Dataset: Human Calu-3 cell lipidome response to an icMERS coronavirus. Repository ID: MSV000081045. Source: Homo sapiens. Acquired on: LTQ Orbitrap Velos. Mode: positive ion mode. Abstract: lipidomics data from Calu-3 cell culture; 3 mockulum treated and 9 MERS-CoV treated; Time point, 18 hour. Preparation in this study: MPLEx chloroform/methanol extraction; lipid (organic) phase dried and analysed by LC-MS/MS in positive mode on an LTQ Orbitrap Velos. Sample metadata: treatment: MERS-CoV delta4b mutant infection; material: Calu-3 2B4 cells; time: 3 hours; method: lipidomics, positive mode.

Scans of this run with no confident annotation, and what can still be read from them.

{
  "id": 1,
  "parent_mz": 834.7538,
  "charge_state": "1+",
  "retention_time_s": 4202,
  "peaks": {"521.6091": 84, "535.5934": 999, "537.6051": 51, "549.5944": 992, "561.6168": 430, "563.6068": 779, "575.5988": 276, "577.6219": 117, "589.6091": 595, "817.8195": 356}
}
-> Best ion formula, uncertain: C52H100NO6+. A better scan would help confirm this.

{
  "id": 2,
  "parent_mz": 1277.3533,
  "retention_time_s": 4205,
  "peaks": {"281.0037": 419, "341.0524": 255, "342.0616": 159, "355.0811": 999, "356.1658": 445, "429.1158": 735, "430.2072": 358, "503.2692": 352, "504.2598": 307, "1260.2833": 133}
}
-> Reads as siloxane background ion. A better scan would help confirm this.

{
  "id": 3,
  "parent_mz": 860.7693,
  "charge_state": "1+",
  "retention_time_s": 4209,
  "peaks": {"547.5676": 65, "561.5972": [999, "C39H77O+"], "563.5950": 228, "575.6129": [809, "C40H79O+"], "587.6241": 209, "589.6180": 824, "601.6283": [139, "C42H81O+"], "603.6290": 196, "825.8948": 53, "843.8087": 556}
}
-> Best ion formula, uncertain: C54H102NO6+. A better scan would help confirm this.
